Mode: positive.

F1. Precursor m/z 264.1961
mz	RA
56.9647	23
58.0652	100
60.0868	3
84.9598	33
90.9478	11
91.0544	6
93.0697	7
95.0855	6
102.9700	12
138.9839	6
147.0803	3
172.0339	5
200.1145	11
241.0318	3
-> [M+H]+ of C16H25NO2; a weak lead is Tramadol, COc1cccc(C2(O)CCCCC2CN(C)C)c1 or something close to it. A better scan would help confirm this. CE 50.
Candidates for C16H25NO2 [M+H]+, with the chance of each: Tramadol, COc1cccc(C2(O)CCCCC2CN(C)C)c1: 0.39 | CC1CCCC(CN(C)C)C1(O)c1cccc(O)c1: 0.13 | Desvenlafaxine, CN(C)CC(c1ccc(O)cc1)C1(O)CCCCC1: 0.11 | CC1CCC(CN(C)C)C(O)(c2cccc(O)c2)C1: 0.04 | something else: 0.33
Fragment ions: 95.0855 C7H11+ | 93.0697 C7H9+ | 91.0544 C7H7+ | 58.0652 C3H8N+

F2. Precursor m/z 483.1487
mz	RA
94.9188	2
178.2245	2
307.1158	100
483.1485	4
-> Best ion formula, uncertain: C20H28NaO12+. A better scan would help confirm this. CE 20.
Fragment ions: 483.1485 C20H28NaO12+ (precursor) | 307.1158 C14H20NaO6+

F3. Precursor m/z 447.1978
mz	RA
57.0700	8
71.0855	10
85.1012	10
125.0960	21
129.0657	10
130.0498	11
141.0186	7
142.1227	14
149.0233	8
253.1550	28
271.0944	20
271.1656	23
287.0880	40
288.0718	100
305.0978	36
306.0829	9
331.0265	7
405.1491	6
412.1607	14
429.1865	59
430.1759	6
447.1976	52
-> Best ion formula, uncertain: C19H31N2O10+. A better scan would help confirm this. CE 20.
Fragment ions: 447.1976 C19H31N2O10+ (precursor) | 429.1865 C19H29N2O9+ | 412.1607 C19H26NO9+ | 306.0829 C11H16NO9+ | 305.0978 C11H17N2O8+ | 288.0718 C11H14NO8+ | 287.0880 C11H15N2O7+ | 271.1656 C13H23N2O4+ | 253.1550 C13H21N2O3+ | 149.0233 C8H5O3+ | 142.1227 C8H16NO+ | 141.0186 C6H5O4+ | 130.0498 C5H8NO3+ | 129.0657 C5H9N2O2+ | 125.0960 C8H13O+ | 85.1012 C6H13+ | 71.0855 C5H11+ | 57.0700 C4H9+

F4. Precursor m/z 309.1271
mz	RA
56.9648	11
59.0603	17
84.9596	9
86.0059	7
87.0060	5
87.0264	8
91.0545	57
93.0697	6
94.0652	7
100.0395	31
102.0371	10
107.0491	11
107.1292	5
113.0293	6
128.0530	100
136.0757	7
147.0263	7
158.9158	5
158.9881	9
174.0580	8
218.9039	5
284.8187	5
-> [M+H]+ of C15H20N2O3S, probably benzylpenilloic acid, CC1(C)SC(CNC(=O)Cc2ccccc2)NC1C(=O)O. CE 50.
Candidates for C15H20N2O3S [M+H]+, with the chance of each: benzylpenilloic acid, CC1(C)SC(CNC(=O)Cc2ccccc2)NC1C(=O)O: 0.73 | something else: 0.27
Fragment ions: 174.0580 C7H12NO2S+ from *CC1NC(C(=O)O)C(C)(C)S1 | 147.0263 C9H7S+ | 136.0757 C8H10NO+ from *NC(=O)Cc1ccccc1 | 128.0530 C6H10NS+ | 107.0491 C7H7O+ | 102.0371 C4H8NS+ | 100.0395 C4H6NO2+ | 94.0652 C6H8N+ | 93.0697 C7H9+ from *Cc1ccccc1 | 91.0545 C7H7+ benzyl/tropylium | 87.0264 C4H7S+ | 86.0059 C3H4NS+ | 59.0603 C2H7N2+

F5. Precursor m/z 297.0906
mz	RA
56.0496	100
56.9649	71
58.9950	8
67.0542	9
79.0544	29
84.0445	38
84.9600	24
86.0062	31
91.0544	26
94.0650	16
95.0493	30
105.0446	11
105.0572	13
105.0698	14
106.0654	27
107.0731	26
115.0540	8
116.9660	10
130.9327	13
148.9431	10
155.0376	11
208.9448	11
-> Best ion formula, uncertain: C13H17N2O4S+. CE 80.
Fragment ions: 155.0376 C4H11O4S+ | 115.0540 C9H7+ | 107.0731 C7H9N+• | 106.0654 C7H8N+ | 105.0698 C8H9+ | 105.0572 C7H7N+• | 105.0446 C6H5N2+ | 95.0493 C6H7O+ | 94.0650 C6H8N+ | 91.0544 C7H7+ | 86.0062 C3H4NS+ | 84.0445 C4H6NO+ | 79.0544 C6H7+ | 67.0542 C5H7+ | 58.9950 C2H3S+ | 56.0496 C3H6N+

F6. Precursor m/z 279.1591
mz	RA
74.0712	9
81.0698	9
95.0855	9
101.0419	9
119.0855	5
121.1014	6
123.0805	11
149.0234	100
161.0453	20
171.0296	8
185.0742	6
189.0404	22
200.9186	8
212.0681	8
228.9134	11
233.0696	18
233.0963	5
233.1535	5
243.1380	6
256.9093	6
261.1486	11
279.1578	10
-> [M+H]+ of C16H22O4; a weak lead is Dibutyl phthalate, CCCCOC(=O)c1ccccc1C(=O)OCCCC or something close to it. CE 25.
Candidates for C16H22O4 [M+H]+, with the chance of each: Dibutyl phthalate, CCCCOC(=O)c1ccccc1C(=O)OCCCC: 0.13 | Octyl hydrogen phthalate, CCCCCCCCOC(=O)c1ccccc1C(=O)O: 0.04 | Diisobutyl phthalate, CC(C)COC(=O)c1ccccc1C(=O)OCC(C)C: 0.04 | something else: 0.79
Fragment ions: 279.1578 C16H23O4+ (precursor) | 261.1486 C16H21O3+ | 243.1380 C16H19O2+ | 233.1535 C15H21O2+ | 149.0234 C8H5O3+ | 123.0805 C8H11O+ | 121.1014 C9H13+ | 119.0855 C9H11+ | 95.0855 C7H11+ | 81.0698 C6H9+

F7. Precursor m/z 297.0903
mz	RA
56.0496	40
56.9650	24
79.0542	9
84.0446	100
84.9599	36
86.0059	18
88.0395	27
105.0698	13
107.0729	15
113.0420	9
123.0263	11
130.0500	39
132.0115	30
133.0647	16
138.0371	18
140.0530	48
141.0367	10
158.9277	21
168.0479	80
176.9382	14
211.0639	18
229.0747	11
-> Best ion formula, uncertain: C13H17N2O4S+. A better scan would help confirm this. CE 50.
Fragment ions: 229.0747 C13H11NO3+• | 211.0639 C13H9NO2+• | 168.0479 C8H10NOS+ | 141.0367 C7H9OS+ | 140.0530 C7H10NS+ | 138.0371 C7H8NS+ | 133.0647 C9H9O+ | 132.0115 C4H6NO2S+ | 130.0500 C5H8NO3+ | 123.0263 C7H7S+ | 113.0420 C6H9S+ | 107.0729 C7H9N+• | 105.0698 C8H9+ | 88.0395 C3H6NO2+ | 86.0059 C3H4NS+ | 84.0446 C4H6NO+ | 79.0542 C6H7+ | 56.0496 C3H6N+

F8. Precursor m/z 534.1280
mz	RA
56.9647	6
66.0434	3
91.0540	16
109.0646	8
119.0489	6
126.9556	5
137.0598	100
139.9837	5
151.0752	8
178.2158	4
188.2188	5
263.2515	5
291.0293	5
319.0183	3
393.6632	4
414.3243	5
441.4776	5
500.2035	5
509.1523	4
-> Tentative formulas, best first: C21H28NO13S+ (50% of fragment height). If C21H28NO13S+: fragments: 151.0752 C9H11O2+, 137.0598 C8H9O2+, 119.0489 C8H7O+, 109.0646 C7H9O+, 91.0540 C7H7+. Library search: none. CE 80.

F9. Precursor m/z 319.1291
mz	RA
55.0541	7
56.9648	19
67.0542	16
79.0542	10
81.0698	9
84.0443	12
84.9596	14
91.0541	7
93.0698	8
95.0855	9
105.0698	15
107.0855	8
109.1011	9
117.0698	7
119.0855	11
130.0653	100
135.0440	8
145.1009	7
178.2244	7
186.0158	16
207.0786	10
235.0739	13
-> [M+H]+ of C16H18N2O5; best candidate, uncertain: 2-[3-(1H-indol-3-yl)propanoylamino]pentanedioic acid, O=C(O)CCC(NC(=O)CCc1c[nH]c2ccccc12)C(=O)O. A better scan would help confirm this. CE 60.
Candidates for C16H18N2O5 [M+H]+, with the chance of each: 2-[3-(1H-indol-3-yl)propanoylamino]pentanedioic acid, O=C(O)CCC(NC(=O)CCc1c[nH]c2ccccc12)C(=O)O: 0.69 | 2-(3-indol-1-ylpropanoylamino)pentanedioic acid, O=C(O)CCC(NC(=O)CCn1ccc2ccccc21)C(=O)O: 0.04 | something else: 0.27
Fragment ions: 145.1009 C11H13+ | 135.0440 C8H7O2+ | 130.0653 C9H8N+ | 119.0855 C9H11+ | 117.0698 C9H9+ | 109.1011 C8H13+ | 107.0855 C8H11+ | 105.0698 C8H9+ | 95.0855 C7H11+ | 93.0698 C7H9+ | 91.0541 C7H7+ | 84.0443 C4H6NO+ | 81.0698 C6H9+ | 79.0542 C6H7+ | 67.0542 C5H7+ | 55.0541 C4H7+

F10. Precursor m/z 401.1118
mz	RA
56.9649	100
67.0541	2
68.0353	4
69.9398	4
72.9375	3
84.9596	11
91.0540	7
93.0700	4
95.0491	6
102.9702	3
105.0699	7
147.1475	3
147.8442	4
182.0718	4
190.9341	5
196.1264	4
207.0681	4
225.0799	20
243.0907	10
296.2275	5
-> Precursor loses C6H8O6 to 225.0799. By mass alone: 105.0699 C8H9+, 95.0491 C6H7O+, 91.0540 C7H7+. Formula: undetermined. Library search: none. CE 80.

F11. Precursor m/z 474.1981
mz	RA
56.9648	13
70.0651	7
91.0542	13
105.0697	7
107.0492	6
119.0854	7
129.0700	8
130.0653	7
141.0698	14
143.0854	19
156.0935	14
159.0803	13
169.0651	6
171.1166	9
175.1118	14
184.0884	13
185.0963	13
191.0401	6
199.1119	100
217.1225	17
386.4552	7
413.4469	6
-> Ion C21H32NO11+, likely [M+NH4]+ of C21H28O11; structure open. A better scan would help confirm this. CE 80.
Fragment ions: 217.1225 C14H17O2+ | 199.1119 C14H15O+ | 185.0963 C13H13O+ | 184.0884 C13H12O+• | 175.1118 C12H15O+ | 171.1166 C13H15+ | 169.0651 C12H9O+ | 159.0803 C11H11O+ | 156.0935 C12H12+• | 143.0854 C11H11+ | 141.0698 C11H9+ | 129.0700 C10H9+ | 119.0854 C9H11+ | 107.0492 C7H7O+ | 105.0697 C8H9+ | 91.0542 C7H7+

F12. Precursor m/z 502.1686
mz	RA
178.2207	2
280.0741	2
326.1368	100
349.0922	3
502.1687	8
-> Best ion formula, uncertain: C23H29NNaO10+. CE 20.
Fragment ions: 502.1687 C23H29NNaO10+ (precursor) | 326.1368 C17H21NNaO4+

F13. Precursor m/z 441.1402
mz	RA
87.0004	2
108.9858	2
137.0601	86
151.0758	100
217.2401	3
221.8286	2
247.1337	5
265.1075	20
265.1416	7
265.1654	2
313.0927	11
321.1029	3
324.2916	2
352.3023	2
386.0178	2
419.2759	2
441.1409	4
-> Precursor loses C6H8O6 to 265.1075. Tentative formulas, best first: C17H27N2NaO8P+ (65% of fragment height). Top candidate: [M+Na]+ of C17H27N2O8P. If C17H27N2NaO8P+: fragment formulas: 265.1416 C13H22NaO4+, 151.0758 C9H11O2+, 137.0601 C8H9O2+. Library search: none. CE 25.

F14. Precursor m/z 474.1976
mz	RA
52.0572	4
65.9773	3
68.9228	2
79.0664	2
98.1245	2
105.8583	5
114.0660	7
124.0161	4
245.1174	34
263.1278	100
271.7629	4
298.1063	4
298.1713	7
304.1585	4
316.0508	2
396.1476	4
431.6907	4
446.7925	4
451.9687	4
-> Ion C21H32NO11+, likely [M+NH4]+ of C21H28O11; structure open. A better scan would help confirm this. CE 20.
Fragment ions: 263.1278 C15H19O4+ | 245.1174 C15H17O3+

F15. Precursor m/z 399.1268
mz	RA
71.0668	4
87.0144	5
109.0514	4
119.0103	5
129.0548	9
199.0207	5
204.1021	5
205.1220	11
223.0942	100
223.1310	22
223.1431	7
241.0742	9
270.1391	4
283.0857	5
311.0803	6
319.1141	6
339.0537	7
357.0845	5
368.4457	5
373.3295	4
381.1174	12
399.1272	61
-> Best ion formula, uncertain: C16H24NaO10+. CE 20.
Fragment ions: 399.1272 C16H24NaO10+ (precursor) | 223.1310 C11H20NaO3+ | 223.0942 C10H16NaO4+ | 205.1220 C13H17O2+ | 199.0207 C6H8NaO6+ | 129.0548 C6H9O3+ | 119.0103 C5H4NaO2+

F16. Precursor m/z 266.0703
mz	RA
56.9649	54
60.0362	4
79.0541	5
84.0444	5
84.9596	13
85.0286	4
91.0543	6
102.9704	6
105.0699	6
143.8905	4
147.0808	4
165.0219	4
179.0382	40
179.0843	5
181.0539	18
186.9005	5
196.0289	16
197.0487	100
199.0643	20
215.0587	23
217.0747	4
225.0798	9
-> Likely calcium adduct ion: CaC11H16NO4+. CE 50.

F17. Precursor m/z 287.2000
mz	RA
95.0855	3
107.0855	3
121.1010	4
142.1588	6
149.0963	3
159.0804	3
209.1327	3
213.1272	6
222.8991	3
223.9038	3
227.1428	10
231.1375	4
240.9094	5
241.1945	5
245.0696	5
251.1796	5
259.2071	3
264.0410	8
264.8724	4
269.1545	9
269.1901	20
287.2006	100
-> Ion C19H27O2+, likely [M+H]+ of C19H26O2; structure open. A better scan would help confirm this. CE 20.
Candidates for C19H26O2 [M+H]+, with the chance of each: androst-5-ene-3,17-dione, CC12CCC3C(CC=C4CC(=O)CCC43C)C1CCC2=O: 0.08 | CC12C3=CC(=O)CC1C1(O)CCC4C(CC3)C2CCC41C: 0.03 | something else: 0.89
Fragment ions: 287.2006 C19H27O2+ (precursor) | 269.1901 C19H25O+ | 251.1796 C19H23+ | 241.1945 C18H25+ | 231.1375 C15H19O2+ | 227.1428 C16H19O+ | 213.1272 C15H17O+ | 209.1327 C16H17+ | 159.0804 C11H11O+ | 149.0963 C10H13O+ | 121.1010 C9H13+ | 107.0855 C8H11+ | 95.0855 C7H11+

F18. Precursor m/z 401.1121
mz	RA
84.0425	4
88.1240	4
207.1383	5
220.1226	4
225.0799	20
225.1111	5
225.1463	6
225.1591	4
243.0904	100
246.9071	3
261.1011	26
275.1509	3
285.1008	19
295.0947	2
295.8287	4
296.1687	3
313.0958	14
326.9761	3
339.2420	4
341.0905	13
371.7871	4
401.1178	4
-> Precursor loses C2H4O2 to 341.0905, C6H8O6 to 225.0799. Formula: undetermined. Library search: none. CE 25.

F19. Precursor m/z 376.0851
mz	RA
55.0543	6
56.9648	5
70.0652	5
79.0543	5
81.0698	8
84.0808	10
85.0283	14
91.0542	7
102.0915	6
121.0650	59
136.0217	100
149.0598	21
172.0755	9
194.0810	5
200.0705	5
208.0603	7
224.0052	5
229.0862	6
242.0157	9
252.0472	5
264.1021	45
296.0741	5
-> Tentative formulas, best first: C18H18NO6S+ (92% of fragment height). Top candidate: [M+H]+ of C18H17NO6S. If C18H18NO6S+: fragment formulas: 296.0741 C17H14NO2S+, 264.1021 C17H14NO2+, 252.0472 C15H10NOS+, 229.0862 C14H13O3+, 208.0603 C10H10NO4+, 200.0705 C12H10NO2+, 194.0810 C10H12NO3+, 172.0755 C11H10NO+, 149.0598 C9H9O2+, 136.0217 C7H6NS+, 121.0650 C8H9O+, 91.0542 C7H7+, 85.0283 C4H5O2+, 84.0808 C5H10N+, 81.0698 C6H9+, 79.0543 C6H7+, 70.0652 C4H8N+, 55.0543 C4H7+. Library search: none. CE 50.

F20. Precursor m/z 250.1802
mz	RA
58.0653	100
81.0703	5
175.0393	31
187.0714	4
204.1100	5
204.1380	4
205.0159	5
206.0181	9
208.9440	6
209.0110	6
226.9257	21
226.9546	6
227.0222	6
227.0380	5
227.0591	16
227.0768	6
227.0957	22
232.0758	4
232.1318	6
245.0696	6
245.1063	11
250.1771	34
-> [M+H]+ of C15H23NO2; best candidate, uncertain: N,O-Desmethyltramadol, CN(C)CC1CCCCC1(O)c1cccc(O)c1. CE 20.

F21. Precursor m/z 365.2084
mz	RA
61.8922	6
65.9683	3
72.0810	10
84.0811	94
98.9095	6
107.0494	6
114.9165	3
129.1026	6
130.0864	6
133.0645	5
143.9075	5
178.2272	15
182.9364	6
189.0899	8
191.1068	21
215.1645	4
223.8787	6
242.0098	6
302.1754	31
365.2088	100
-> By mass alone: 130.0864 C6H12NO2+, 129.1026 C6H13N2O+, 107.0494 C7H7O+, 84.0811 C5H10N+, 72.0810 C4H10N+. Often a marker: 84.0811 (lysine or pipecolate immonium); isomers are possible. Formula: undetermined. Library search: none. CE 25.

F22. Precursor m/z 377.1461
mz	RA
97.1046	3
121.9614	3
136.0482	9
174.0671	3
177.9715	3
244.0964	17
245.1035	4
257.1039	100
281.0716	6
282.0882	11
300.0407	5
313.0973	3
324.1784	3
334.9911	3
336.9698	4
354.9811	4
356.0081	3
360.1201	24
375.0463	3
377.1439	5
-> [M+H]+ of C17H20N4O6, probably Riboflavin, Cc1cc2nc3c(=O)[nH]c(=O)nc-3n(CC(O)C(O)C(O)CO)c2cc1C. CE 25.
Candidates for C17H20N4O6 [M+H]+, with the chance of each: Riboflavin, Cc1cc2nc3c(=O)[nH]c(=O)nc-3n(CC(O)C(O)C(O)CO)c2cc1C: 0.77 | something else: 0.23
Fragment ions: 377.1439 C17H21N4O6+ (precursor) | 360.1201 C17H18N3O6+ | 282.0882 C15H12N3O3+ | 257.1039 C13H13N4O2+ from *Cn1c2nc(=O)[nH]c(=O)c-2nc2cc(C)c(C)cc21 | 244.0964 C14H14NO3+

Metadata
Source given for the study: Homo sapiens
Dataset: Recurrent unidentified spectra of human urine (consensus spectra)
